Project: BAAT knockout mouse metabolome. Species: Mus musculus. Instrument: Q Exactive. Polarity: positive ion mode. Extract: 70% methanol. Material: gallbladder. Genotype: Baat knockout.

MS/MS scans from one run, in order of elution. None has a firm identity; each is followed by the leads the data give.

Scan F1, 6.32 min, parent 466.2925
55.0545 8 C4H7+
57.0337 8 C3H5O+
67.0542 20 C5H7+
69.0699 12 C5H9+
79.0540 8 C6H7+
81.0698 22 C6H9+
93.0697 10 C7H9+
95.0854 23 C7H11+
109.1011 10 C8H13+
112.9997 76 CH6O4P+
169.0259 100 C4H10O5P+
263.2366 14 C18H31O+
337.2731 34 C21H37O3+
413.3030 10
What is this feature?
[M+NH4]+ of C22H41O7P; a weak lead is CCCCCC=CCC=CCCCCCCCC(=O)OCC(O)COP(=O)(O)OC or something close to it. Likely class: Glycerophospholipids. Confidence 0.59.
Ranked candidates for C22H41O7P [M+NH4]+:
- CCCCCC=CCC=CCCCCCCCC(=O)OCC(O)COP(=O)(O)OC: 59%
- not listed: 41%

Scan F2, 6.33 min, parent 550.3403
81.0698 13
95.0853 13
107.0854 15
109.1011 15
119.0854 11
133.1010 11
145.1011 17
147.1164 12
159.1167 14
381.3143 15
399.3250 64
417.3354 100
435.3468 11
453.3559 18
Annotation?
The ion is C27H52NO8S+.

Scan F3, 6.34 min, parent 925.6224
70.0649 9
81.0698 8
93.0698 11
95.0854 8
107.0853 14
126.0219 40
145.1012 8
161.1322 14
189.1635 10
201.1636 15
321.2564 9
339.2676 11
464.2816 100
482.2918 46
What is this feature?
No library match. No confident formula. Low-mass fragments fit 161.1322 C12H17+, 145.1012 C11H13+, 107.0853 C8H11+, 95.0854 C7H11+, 93.0698 C7H9+, 81.0698 C6H9+, 70.0649 C4H8N+.

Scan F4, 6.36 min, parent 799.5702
81.0697 27 C6H9+
95.0853 28 C7H11+
105.0698 23 C8H9+
107.0854 26 C8H11+
121.1010 22 C9H13+
133.1012 24 C10H13+
147.1165 34 C11H15+
161.1321 28 C12H17+
255.2102 66 C19H27+
257.2258 66 C19H29+
331.2619 34 C22H35O2+
355.2620 100 C24H35O2+
373.2726 86 C24H37O3+
391.2830 59 C24H39O4+
What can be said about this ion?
Tentative composition C48H79O9+. This ion alone may not settle the call. Confidence 0.84.

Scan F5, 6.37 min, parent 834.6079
81.0699 16 C6H9+
93.0699 15 C7H9+
95.0856 18 C7H11+
107.0855 20 C8H11+
121.1012 19 C9H13+
147.1168 20 C11H15+
161.1325 19 C12H17+
255.2103 47 C19H27+
257.2260 54 C19H29+
331.2627 16 C22H35O2+
355.2630 54 C24H35O2+
373.2731 100 C24H37O3+
391.2838 100 C24H39O4+
409.2939 32 C24H41O5+
Which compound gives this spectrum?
Tentative composition C48H84NO10+. This ion alone may not settle the call. Confidence 0.88.

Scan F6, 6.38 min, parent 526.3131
57.0701 39 C4H9+
67.0543 25 C5H7+
71.0855 25 C5H11+
81.0698 26 C6H9+
88.0393 71 C3H6NO2+
95.0855 30 C7H11+
98.9840 38 H4O4P+
106.0500 32 C3H8NO3+
109.1012 17 C8H13+
155.0101 37 C3H8O5P+
337.2741 52 C21H37O3+
341.3047 100 C21H41O3+
421.2703 23 C21H42O6P+
455.3129 17 C22H48O7P+ (C2HNO2 lost)
Identity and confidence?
A weak lead: LPS 18:0, C24H48NO9P, [M+H]+. Confidence 0.67.

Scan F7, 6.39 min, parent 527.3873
75.0262 100 C3H7S+
92.0528 18 C3H10NS+
95.0854 7 C7H11+
107.0854 7 C8H11+
174.0943 7 C8H16NOS+
209.1325 12
213.1638 7 C16H21+
227.1427 7 C16H19O+
319.2415 11 C16H35N2O2S+
337.2502 16
428.2974 74 C27H42NOS+ (C2H13NO3 lost)
446.3080 41 C27H44NO2S+ (C2H11NO2 lost)
464.3190 18 C27H46NO3S+ (C2H9NO lost)
482.3291 28 C27H48NO4S+ (C2H7N lost)
Best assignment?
C29H55N2O4S+; most likely C29H51NO4S as [M+NH4]+. No structure assigned. Likely class: Steroids and steroid derivatives. Confidence 0.74.

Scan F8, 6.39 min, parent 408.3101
95.0853 11 C7H11+
101.0597 8 C5H9O2+
105.0700 10 C8H9+
107.0854 10 C8H11+
119.0854 8 C9H11+
145.1009 6 C11H13+
147.1166 7 C11H15+
159.1168 6 C12H15+
213.1639 8 C16H21+
254.2020 13
255.2102 11
337.2529 8 C24H33O+ (H9NO3 lost)
355.2625 100 C24H35O2+ (2 H2O + NH3 lost)
373.2729 27 C24H37O3+ (H2O + NH3 lost)
Which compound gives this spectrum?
[M+NH4]+ of C24H38O4; a weak lead is 7alpha-hydroxy-3-oxo-5beta-cholan-24-oate, CC(CCC(=O)O)C1CCC2C3C(O)CC4CC(=O)CCC4(C)C3CCC12C or something close to it. Likely class: Steroids and steroid derivatives. Confidence 0.66.
Ranked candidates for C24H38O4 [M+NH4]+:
- Apocholic acid, CC(CCC(=O)O)C1CCC2=C3CCC4CC(O)CCC4(C)C3CC(O)C21C: 30%
- 7alpha-hydroxy-3-oxo-5beta-cholan-24-oate, CC(CCC(=O)O)C1CCC2C3C(O)CC4CC(=O)CCC4(C)C3CCC12C: 12%
- not listed: 58%

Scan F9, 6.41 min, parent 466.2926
55.0546 10 C4H7+
57.0339 9 C3H5O+
67.0543 23 C5H7+
69.0700 12 C5H9+
79.0543 11 C6H7+
81.0698 29 C6H9+
93.0701 13 C7H9+
95.0854 30 C7H11+
109.1014 10 C8H13+
112.9997 78 CH6O4P+
169.0259 100 C4H10O5P+
263.2373 13 C18H31O+
337.2732 41 C21H37O3+
395.2943 10
What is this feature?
[M+NH4]+ of C22H41O7P; a weak lead is CCCCCC=CCC=CCCCCCCCC(=O)OCC(O)COP(=O)(O)OC or something close to it. Likely class: Glycerophospholipids. Confidence 0.59.
Ranked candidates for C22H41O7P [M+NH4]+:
- CCCCCC=CCC=CCCCCCCCC(=O)OCC(O)COP(=O)(O)OC: 59%
- not listed: 41%

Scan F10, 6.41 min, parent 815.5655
81.0697 11 C6H9+
93.0698 15 C7H9+
105.0700 14 C8H9+
107.0855 17 C8H11+
119.0855 15 C9H11+
133.1011 9 C10H13+
145.1010 13 C11H13+
147.1167 12 C11H15+
161.1327 9 C12H17+
255.2099 15 C19H27+
355.2620 100 C24H35O2+
373.2726 42 C24H37O3+
391.2824 17 C24H39O4+
409.2942 24 C24H41O5+
Identity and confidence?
Tentative composition C48H79O10+. This ion alone may not settle the call. Confidence 0.65.

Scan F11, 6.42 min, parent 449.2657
55.0544 13 C4H7+
57.0337 11 C3H5O+
67.0543 31 C5H7+
69.0699 13 C5H9+
79.0541 8 C6H7+
81.0698 31 C6H9+
93.0698 7 C7H9+
95.0854 21 C7H11+
109.1013 10 C8H13+
112.9997 92 CH6O4P+
169.0258 100 C4H10O5P+
245.2254 7 C18H29+
263.2366 8 C18H31O+
337.2726 51 C21H37O3+
Which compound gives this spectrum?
[M+H]+ of C22H41O7P; a weak lead is CCCCCC=CCC=CCCCCCCCC(=O)OCC(O)COP(=O)(O)OC or something close to it. Confidence 0.54.
Ranked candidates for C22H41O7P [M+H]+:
- CCCCCC=CCC=CCCCCCCCC(=O)OCC(O)COP(=O)(O)OC: 54%
- CCCCCC=CCC=CCCCCCCCC(=O)OC(CO)COP(=O)(O)OC (in silico): 4%
- not listed: 42%

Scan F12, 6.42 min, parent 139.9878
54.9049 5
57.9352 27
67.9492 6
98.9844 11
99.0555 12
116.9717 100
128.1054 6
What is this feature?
Likely inorganic or metal-containing ion. A better scan would help confirm this. Confidence 0.78.

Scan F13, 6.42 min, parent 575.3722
81.0698 15 C6H9+
95.0854 15 C7H11+
105.0698 14 C8H9+
107.0854 17 C8H11+
126.0218 42 C2H8NO3S+
131.0855 14 C10H11+
145.1009 38 C11H13+
159.1167 27 C12H15+
171.1167 16 C13H15+
173.1321 15 C13H17+
253.1949 14 C19H25+
379.2983 17
504.3138 100 C29H46NO4S+ (H9NO3 lost)
522.3242 95 C29H48NO5S+ (2 H2O + NH3 lost)
Best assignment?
[M+NH4]+ of C29H51NO7S; a weak lead is CC(CCCC(C)C1CCC2C3C(O)CC4CC(O)CCC4(C)C3CC(O)C12C)C(=O)NCCS(=O)(=O)O or something close to it. Likely class: Steroids and steroid derivatives. Confidence 0.52.
Ranked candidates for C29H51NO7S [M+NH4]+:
- CC(CCCC(C)C1CCC2C3C(O)CC4CC(O)CCC4(C)C3CC(O)C12C)C(=O)NCCS(=O)(=O)O: 27%
- CC(CCCC(C)C1CCC2C3C(O)CC4CC(O)CC(O)C4(C)C3CCC12C)C(=O)NCCS(=O)(=O)O: 3%
- not listed: 70%

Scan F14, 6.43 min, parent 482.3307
75.0262 58 C3H7S+
81.0698 21 C6H9+
95.0854 22 C7H11+
105.0698 23 C8H9+
107.0854 23 C8H11+
145.1012 28 C11H13+
147.1168 20 C11H15+
159.1167 23 C12H15+
213.1636 21 C16H21+
367.2985 67 C26H39O+
385.3102 31 C26H41O2+ (CH7NO2S lost)
411.2884 66
428.2979 47 C27H42NOS+ (3 H2O lost)
429.2988 100
Annotation?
Tentative composition C27H48NO4S+. Likely class: Steroids and steroid derivatives. Confidence 0.84.

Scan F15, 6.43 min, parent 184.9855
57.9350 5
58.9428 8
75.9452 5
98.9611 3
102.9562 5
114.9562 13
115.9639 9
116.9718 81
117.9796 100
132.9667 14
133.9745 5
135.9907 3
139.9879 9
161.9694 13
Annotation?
Likely inorganic or metal-containing ion. Confidence 0.80.
